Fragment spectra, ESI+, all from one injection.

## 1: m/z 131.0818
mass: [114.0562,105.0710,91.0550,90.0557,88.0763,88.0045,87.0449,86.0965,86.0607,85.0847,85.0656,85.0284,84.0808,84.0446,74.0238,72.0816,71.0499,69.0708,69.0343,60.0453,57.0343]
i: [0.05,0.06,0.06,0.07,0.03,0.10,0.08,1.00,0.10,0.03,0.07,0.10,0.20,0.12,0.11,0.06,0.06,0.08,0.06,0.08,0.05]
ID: C5H11N2O2+; most likely C5H10N2O2 as [M+H]+. No structure assigned. Some main peaks are unassigned, so the spectrum may be mixed. RT 0.0 min.

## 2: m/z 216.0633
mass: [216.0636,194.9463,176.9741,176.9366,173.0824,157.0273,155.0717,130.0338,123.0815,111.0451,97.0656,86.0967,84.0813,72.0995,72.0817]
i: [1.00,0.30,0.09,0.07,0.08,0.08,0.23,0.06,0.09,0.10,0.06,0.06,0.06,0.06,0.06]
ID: Ion formula C10H11NNaO3+; adduct and structure open. This ion alone may not settle the call. RT 1.7 min.

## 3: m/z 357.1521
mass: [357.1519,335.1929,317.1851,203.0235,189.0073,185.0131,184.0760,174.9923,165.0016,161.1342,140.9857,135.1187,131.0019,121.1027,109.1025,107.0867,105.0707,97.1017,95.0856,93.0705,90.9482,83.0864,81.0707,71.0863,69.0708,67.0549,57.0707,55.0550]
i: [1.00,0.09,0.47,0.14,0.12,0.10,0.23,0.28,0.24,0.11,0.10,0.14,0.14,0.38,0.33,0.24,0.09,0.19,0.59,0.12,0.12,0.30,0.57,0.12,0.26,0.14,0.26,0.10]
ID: Fragments with one fitting formula: 107.0867 C8H11+, 105.0707 C8H9+, 97.1017 C7H13+, 95.0856 C7H11+, 93.0705 C7H9+, 83.0864 C6H11+, 81.0707 C6H9+, 71.0863 C5H11+, 69.0708 C5H9+, 67.0549 C5H7+, 57.0707 C4H9+, 55.0550 C4H7+. RT 4.8 min.

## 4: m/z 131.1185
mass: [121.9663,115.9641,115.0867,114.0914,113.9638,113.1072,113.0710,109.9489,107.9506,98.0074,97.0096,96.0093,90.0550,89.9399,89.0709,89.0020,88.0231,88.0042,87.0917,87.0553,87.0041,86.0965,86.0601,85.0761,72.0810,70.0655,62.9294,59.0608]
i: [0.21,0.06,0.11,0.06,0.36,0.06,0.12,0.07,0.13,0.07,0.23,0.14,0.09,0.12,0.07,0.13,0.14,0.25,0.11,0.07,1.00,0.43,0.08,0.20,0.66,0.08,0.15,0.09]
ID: Ion formula C6H15N2O+; adduct and structure open. Some main peaks are unassigned, so the spectrum may be mixed. RT 4.2 min.

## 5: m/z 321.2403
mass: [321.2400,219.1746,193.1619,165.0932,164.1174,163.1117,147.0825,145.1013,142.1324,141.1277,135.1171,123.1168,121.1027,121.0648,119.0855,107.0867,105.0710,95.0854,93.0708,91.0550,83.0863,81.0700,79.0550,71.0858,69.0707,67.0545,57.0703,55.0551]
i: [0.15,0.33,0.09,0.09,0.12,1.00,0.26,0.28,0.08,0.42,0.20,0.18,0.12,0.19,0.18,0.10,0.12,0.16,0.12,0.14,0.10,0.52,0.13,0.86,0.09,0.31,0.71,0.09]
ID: C18H34NaO3+; most likely C18H34O3 as [M+Na]+. No structure assigned. Class: Fatty Acyls. This ion alone may not settle the call. RT 4.4 min.
Peaks:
  55.0551 = C4H7+
  57.0703 = C4H9+
  67.0545 = C5H7+
  69.0707 = C5H9+
  71.0858 = C5H11+
  79.0550 = C6H7+
  81.0700 = C6H9+
  83.0863 = C6H11+
  91.0550 = C7H7+
  93.0708 = C7H9+
  95.0854 = C7H11+
  105.0710 = C8H9+
  107.0867 = C8H11+
  119.0855 = C9H11+
  121.0648 = C8H9O+
  123.1168 = C9H15+
  135.1171 = C10H15+
  141.1277 = C9H17O+
  145.1013 = C11H13+
  163.1117 = C11H15O+
  219.1746 = C15H23O+
  321.2400 = precursor

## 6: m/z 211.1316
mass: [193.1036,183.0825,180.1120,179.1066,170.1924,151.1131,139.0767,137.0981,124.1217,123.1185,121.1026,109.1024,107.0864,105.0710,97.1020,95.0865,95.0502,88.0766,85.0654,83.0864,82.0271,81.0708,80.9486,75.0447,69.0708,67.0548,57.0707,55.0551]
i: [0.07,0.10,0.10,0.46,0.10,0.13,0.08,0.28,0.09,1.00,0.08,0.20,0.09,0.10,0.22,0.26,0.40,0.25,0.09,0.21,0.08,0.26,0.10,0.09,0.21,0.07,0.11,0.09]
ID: Ion formula C12H19O3+; adduct and structure open. RT 2.5 min.
Peaks:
  55.0551 = C4H7+
  57.0707 = C4H9+
  67.0548 = C5H7+
  69.0708 = C5H9+
  75.0447 = C3H7O2+
  81.0708 = C6H9+
  83.0864 = C6H11+
  85.0654 = C5H9O+
  95.0502 = C6H7O+
  95.0865 = C7H11+
  97.1020 = C7H13+
  105.0710 = C8H9+
  107.0864 = C8H11+
  109.1024 = C8H13+
  179.1066 = C11H15O2+

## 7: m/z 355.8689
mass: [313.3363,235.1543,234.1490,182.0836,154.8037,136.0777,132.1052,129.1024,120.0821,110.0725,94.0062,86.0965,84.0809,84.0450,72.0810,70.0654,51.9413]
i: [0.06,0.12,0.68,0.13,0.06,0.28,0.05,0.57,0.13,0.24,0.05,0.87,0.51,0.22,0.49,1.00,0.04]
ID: Fragments with one fitting formula: 86.0965 C5H12N+, 84.0809 C5H10N+, 84.0450 C4H6NO+, 72.0810 C4H10N+, 70.0654 C4H8N+. Commonly read as 86.0965 (leucine or isoleucine immonium), 84.0809 (lysine or pipecolate immonium), 84.0450 (glutamate or glutamine fragment), though other structures fit. RT 1.7 min.

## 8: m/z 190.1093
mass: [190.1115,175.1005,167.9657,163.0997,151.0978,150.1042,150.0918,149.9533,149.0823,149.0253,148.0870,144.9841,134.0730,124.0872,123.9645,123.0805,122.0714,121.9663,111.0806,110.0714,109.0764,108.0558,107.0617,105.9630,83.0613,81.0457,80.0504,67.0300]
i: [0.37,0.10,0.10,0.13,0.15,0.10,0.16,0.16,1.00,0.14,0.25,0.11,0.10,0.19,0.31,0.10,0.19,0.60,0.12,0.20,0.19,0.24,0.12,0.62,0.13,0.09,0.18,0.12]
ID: Ion formula probably C9H12N5+. RT 4.2 min.
Peaks:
  67.0300 = C3H3N2+
  80.0504 = C5H6N+
  81.0457 = C4H5N2+
  83.0613 = C4H7N2+
  108.0558 = C5H6N3+
  109.0764 = C6H9N2+
  110.0714 = C5H8N3+
  122.0714 = C6H8N3+
  124.0872 = C6H10N3+
  148.0870 = C8H10N3+
  149.0823 = C7H9N4+
  151.0978 = C7H11N4+

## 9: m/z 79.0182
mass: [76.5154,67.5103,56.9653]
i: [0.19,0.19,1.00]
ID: Ion formula probably C5H3O+. May be an in-source fragment. Some main peaks are unassigned, so the spectrum may be mixed. RT 0.6 min.

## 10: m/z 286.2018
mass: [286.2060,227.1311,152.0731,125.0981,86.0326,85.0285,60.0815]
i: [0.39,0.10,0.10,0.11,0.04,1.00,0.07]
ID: Ion formula probably C15H28NO4+. This spectrum alone may not be enough to confirm it. RT 2.2 min.
Peaks:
  60.0815 = C3H10N+
  85.0285 = C4H5O2+

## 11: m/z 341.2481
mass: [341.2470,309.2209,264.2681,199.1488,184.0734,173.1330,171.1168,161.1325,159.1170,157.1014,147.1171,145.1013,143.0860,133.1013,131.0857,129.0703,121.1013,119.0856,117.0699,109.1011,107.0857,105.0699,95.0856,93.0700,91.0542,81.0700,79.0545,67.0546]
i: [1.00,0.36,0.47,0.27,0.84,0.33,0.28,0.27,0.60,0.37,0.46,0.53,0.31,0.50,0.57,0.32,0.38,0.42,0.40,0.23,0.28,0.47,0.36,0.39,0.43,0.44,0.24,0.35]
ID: Losses from the precursor: CH4O to 309.2209. Fragments with one fitting formula: 173.1330 C13H17+, 171.1168 C13H15+, 161.1325 C12H17+, 159.1170 C12H15+, 157.1014 C12H13+, 147.1171 C11H15+, 145.1013 C11H13+, 143.0860 C11H11+, 133.1013 C10H13+, 131.0857 C10H11+, 129.0703 C10H9+, 121.1013 C9H13+, 119.0856 C9H11+, 117.0699 C9H9+, 109.1011 C8H13+, 107.0857 C8H11+, 105.0699 C8H9+, 95.0856 C7H11+, 93.0700 C7H9+, 91.0542 C7H7+, 81.0700 C6H9+, 79.0545 C6H7+, 67.0546 C5H7+. Commonly read as 91.0542 (benzyl or tropylium), though other structures fit. RT 4.7 min.

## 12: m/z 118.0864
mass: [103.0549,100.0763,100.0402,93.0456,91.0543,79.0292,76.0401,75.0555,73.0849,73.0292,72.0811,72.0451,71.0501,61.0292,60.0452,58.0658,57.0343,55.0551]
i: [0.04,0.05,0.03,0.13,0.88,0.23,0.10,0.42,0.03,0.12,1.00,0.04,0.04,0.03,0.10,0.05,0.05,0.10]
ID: Ion formula C5H12NO2+; adduct and structure open. Some main peaks are unassigned, so the spectrum may be mixed. RT 0.0 min.

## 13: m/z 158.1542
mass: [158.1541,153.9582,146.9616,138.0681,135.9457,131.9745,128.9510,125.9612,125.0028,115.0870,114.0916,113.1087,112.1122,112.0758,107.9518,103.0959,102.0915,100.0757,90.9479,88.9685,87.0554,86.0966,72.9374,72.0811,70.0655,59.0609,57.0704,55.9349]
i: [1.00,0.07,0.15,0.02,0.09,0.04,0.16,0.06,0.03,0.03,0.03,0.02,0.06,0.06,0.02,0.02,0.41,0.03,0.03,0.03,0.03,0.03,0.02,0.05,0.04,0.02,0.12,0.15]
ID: C9H20NO+; most likely C9H19NO as [M+H]+. No structure assigned. RT 2.8 min.

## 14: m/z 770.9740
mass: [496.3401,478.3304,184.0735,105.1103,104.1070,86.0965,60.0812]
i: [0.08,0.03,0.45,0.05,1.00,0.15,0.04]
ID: Fragments with one fitting formula: 104.1070 C5H14NO+, 86.0965 C5H12N+. Commonly read as 104.1070 (choline), though other structures fit. RT 3.7 min.

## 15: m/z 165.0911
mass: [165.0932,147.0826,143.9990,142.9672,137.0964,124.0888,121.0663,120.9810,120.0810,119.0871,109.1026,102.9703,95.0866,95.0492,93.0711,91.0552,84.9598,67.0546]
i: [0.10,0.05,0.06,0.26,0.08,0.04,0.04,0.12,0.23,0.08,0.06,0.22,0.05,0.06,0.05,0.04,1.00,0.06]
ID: Fragments with one fitting formula: 120.0810 C8H10N+, 67.0546 C5H7+. Commonly read as 120.0810 (phenylalanine immonium), though other structures fit. RT 2.3 min.

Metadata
Sample origin: Mus musculus
Instrument: Q-Exactive
Preparation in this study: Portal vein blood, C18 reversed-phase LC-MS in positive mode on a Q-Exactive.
Run details: genotype: LDLR knockout; medium: high-fat diet; method: C18 reversed-phase, positive mode, Q-Exactive; material: portal vein blood
Dataset: Mouse Blood Metabolites
Tags: Mouse, Blood
